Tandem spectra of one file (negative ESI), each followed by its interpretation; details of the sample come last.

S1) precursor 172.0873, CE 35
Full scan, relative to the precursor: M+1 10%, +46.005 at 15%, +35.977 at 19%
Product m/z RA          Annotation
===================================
156.056     5029        C9H6N3-
157.059     453
172.087     10000       precursor
Best ion formula, uncertain: C10H10N3-. Estimated probability 0.60. Observed at 2.1 min.
Possible structures for C10H11N3 [M-H]- (probability): 12% 2,4,6-Trimethyl-1,4-dihydropyridine-3,5-dicarbonitrile, CC1=C(C#N)C(C)C(C#N)=C(C)N1 | 88% none of these

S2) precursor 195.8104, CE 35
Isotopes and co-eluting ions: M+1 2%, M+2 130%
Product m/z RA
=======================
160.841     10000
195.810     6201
Reads as inorganic or metal-containing ion. Estimated probability 0.80. Observed at 2.1 min.

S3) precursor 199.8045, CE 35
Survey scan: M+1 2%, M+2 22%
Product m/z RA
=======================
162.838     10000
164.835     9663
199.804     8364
Reads as inorganic or metal-containing ion. This scan alone may not settle the call. Estimated probability 0.78. Observed at 2.2 min.

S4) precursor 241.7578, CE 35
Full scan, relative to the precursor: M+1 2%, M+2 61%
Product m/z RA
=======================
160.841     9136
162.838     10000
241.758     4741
Reads as inorganic or metal-containing ion. Estimated probability 0.80. Observed at 2.3 min.

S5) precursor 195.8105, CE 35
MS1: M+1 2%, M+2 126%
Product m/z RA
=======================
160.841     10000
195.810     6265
Reads as inorganic or metal-containing ion. Estimated probability 0.80. Observed at 2.3 min.

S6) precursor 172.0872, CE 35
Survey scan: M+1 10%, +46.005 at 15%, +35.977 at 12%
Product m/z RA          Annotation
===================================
156.056     6475        C9H6N3-
157.053     269
157.059     729
158.835     282
172.087     10000       precursor
Best ion formula, uncertain: C10H10N3-. Estimated probability 0.60. Observed at 2.5 min.
Possible structures for C10H11N3 [M-H]- (probability): 12% 2,4,6-Trimethyl-1,4-dihydropyridine-3,5-dicarbonitrile, CC1=C(C#N)C(C)C(C#N)=C(C)N1 | 88% none of these

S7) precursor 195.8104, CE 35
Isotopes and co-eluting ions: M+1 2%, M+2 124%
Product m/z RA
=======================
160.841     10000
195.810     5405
Reads as inorganic or metal-containing ion. Estimated probability 0.80. Observed at 2.5 min.

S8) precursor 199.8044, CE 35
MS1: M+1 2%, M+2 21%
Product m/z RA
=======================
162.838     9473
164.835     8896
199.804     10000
Reads as inorganic or metal-containing ion. Estimated probability 0.80. Observed at 2.6 min.

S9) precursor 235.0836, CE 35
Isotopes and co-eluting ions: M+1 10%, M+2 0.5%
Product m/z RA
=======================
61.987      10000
Reads as inorganic or metal-containing ion. This scan alone may not settle the call. Estimated probability 0.78. Observed at 2.7 min.

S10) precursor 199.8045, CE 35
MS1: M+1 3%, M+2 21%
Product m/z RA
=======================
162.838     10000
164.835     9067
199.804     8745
Reads as inorganic or metal-containing ion. This scan alone may not settle the call. Estimated probability 0.78. Observed at 2.8 min.

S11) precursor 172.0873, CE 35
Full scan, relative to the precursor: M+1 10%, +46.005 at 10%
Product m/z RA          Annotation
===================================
156.056     5215        C9H6N3-
157.059     506
172.087     10000       precursor
Best ion formula, uncertain: C10H10N3-. Estimated probability 0.60. Observed at 2.9 min.
Possible structures for C10H11N3 [M-H]- (probability): 12% 2,4,6-Trimethyl-1,4-dihydropyridine-3,5-dicarbonitrile, CC1=C(C#N)C(C)C(C#N)=C(C)N1 | 88% none of these

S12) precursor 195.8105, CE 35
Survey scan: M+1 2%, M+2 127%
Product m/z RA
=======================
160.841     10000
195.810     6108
Reads as inorganic or metal-containing ion. Estimated probability 0.80. Observed at 3.0 min.

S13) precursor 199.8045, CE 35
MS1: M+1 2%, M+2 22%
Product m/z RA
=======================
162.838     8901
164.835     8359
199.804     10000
Reads as inorganic or metal-containing ion. Estimated probability 0.80. Observed at 3.2 min.

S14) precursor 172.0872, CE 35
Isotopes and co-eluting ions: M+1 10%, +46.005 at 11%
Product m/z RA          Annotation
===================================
156.056     4954        C9H6N3-
157.059     479
172.087     10000       precursor
Best ion formula, uncertain: C10H10N3-. Estimated probability 0.60. Observed at 3.3 min.
Possible structures for C10H11N3 [M-H]- (probability): 12% 2,4,6-Trimethyl-1,4-dihydropyridine-3,5-dicarbonitrile, CC1=C(C#N)C(C)C(C#N)=C(C)N1 | 88% none of these

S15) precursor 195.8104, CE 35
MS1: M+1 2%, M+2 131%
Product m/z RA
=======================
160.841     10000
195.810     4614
Reads as inorganic or metal-containing ion. Estimated probability 0.80. Observed at 3.4 min.

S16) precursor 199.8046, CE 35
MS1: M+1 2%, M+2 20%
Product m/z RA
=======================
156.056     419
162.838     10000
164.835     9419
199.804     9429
Reads as inorganic or metal-containing ion. Estimated probability 0.80. Observed at 3.4 min.

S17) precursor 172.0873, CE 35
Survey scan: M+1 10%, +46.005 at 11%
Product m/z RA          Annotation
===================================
156.056     4771        C9H6N3-
157.059     447
172.087     10000       precursor
Best ion formula, uncertain: C10H10N3-. Estimated probability 0.60. Observed at 3.5 min.
Possible structures for C10H11N3 [M-H]- (probability): 12% 2,4,6-Trimethyl-1,4-dihydropyridine-3,5-dicarbonitrile, CC1=C(C#N)C(C)C(C#N)=C(C)N1 | 88% none of these

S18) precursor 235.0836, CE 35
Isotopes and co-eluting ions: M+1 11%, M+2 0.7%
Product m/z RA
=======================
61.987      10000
Reads as inorganic or metal-containing ion. This scan alone may not settle the call. Estimated probability 0.78. Observed at 3.5 min.

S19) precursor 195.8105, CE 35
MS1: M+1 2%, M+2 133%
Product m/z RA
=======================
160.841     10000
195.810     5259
Reads as inorganic or metal-containing ion. Estimated probability 0.80. Observed at 3.6 min.

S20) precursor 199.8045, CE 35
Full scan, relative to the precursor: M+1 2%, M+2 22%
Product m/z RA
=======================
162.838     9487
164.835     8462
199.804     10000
Reads as inorganic or metal-containing ion. This scan alone may not settle the call. Estimated probability 0.78. Observed at 3.6 min.

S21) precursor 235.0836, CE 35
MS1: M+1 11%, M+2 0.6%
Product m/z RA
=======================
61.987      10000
Reads as inorganic or metal-containing ion. This scan alone may not settle the call. Estimated probability 0.78. Observed at 3.8 min.

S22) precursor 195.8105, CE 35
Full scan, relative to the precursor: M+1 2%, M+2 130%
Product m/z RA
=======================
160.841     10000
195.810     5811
Reads as inorganic or metal-containing ion. Estimated probability 0.80. Observed at 3.8 min.

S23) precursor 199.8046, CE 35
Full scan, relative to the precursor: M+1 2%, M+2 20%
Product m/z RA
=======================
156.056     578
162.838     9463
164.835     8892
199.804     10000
Reads as inorganic or metal-containing ion. This scan alone may not settle the call. Estimated probability 0.78. Observed at 3.9 min.

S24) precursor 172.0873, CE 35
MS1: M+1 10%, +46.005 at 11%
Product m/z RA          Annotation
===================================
156.056     4761        C9H6N3-
157.059     460
172.087     10000       precursor
Best ion formula, uncertain: C10H10N3-. Estimated probability 0.60. Observed at 3.9 min.
Possible structures for C10H11N3 [M-H]- (probability): 12% 2,4,6-Trimethyl-1,4-dihydropyridine-3,5-dicarbonitrile, CC1=C(C#N)C(C)C(C#N)=C(C)N1 | 88% none of these

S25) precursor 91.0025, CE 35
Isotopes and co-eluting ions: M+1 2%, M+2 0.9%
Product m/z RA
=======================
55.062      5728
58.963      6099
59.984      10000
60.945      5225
Reads as inorganic or metal-containing ion. Estimated probability 0.65. Observed at 4.0 min.

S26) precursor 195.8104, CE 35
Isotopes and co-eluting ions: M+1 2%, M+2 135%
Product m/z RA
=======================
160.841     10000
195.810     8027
Reads as inorganic or metal-containing ion. Estimated probability 0.80. Observed at 4.0 min.

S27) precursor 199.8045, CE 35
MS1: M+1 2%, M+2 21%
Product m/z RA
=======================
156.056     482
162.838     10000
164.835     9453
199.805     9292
Reads as inorganic or metal-containing ion. This scan alone may not settle the call. Estimated probability 0.78. Observed at 4.1 min.

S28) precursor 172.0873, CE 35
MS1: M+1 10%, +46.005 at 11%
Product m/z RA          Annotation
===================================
156.056     4390        C9H6N3-
157.059     457
172.087     10000       precursor
Best ion formula, uncertain: C10H10N3-. Estimated probability 0.60. Observed at 4.1 min.
Possible structures for C10H11N3 [M-H]- (probability): 12% 2,4,6-Trimethyl-1,4-dihydropyridine-3,5-dicarbonitrile, CC1=C(C#N)C(C)C(C#N)=C(C)N1 | 88% none of these

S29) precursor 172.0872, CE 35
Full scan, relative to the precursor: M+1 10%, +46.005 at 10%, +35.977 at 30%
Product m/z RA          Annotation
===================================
128.877     193
156.056     3875        C9H6N3-
157.059     413
172.087     10000       precursor
Best ion formula, uncertain: C10H10N3-. Estimated probability 0.60. Observed at 4.3 min.
Possible structures for C10H11N3 [M-H]- (probability): 12% 2,4,6-Trimethyl-1,4-dihydropyridine-3,5-dicarbonitrile, CC1=C(C#N)C(C)C(C#N)=C(C)N1 | 88% none of these

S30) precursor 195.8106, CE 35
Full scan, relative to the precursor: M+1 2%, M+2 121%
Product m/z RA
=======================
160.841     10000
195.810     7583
Reads as inorganic or metal-containing ion. Estimated probability 0.80. Observed at 4.5 min.

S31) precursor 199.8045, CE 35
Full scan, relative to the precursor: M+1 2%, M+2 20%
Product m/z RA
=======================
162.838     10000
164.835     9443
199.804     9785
Reads as inorganic or metal-containing ion. This scan alone may not settle the call. Estimated probability 0.78. Observed at 4.5 min.

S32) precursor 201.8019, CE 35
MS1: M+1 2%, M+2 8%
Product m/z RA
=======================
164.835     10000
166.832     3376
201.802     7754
Reads as inorganic or metal-containing ion. Estimated probability 0.80. Observed at 4.5 min.

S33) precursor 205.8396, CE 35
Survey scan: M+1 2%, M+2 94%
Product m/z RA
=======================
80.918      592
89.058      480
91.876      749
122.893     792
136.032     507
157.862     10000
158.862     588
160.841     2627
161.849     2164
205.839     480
Reads as inorganic or metal-containing ion. Estimated probability 0.80. Observed at 4.6 min.

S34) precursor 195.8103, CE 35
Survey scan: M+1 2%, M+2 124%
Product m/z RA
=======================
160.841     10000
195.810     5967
Reads as inorganic or metal-containing ion. Estimated probability 0.80. Observed at 4.7 min.

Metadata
MS platform: Thermo Q Exactive Orbitrap
Study design: Metabolite changes in the tectum of Xenopus laevis frogs were profiled after optic nerve crush injury, compared with sham surgery and uninjured controls. Tecta were collected 12 and 27 days after injury, with 3 tecta pooled per sample.
This injection: method: HILIC, negative ion mode; run type: pooled QC; material: Eye tissue; sample source: Tectum; chromatography: HILIC; Thermo Accucore Amide HILIC (150 x 2.1mm, 2.6um)
Study: Metabolomic analysis of Axon Regeneration in Xenopus laevis Tectum
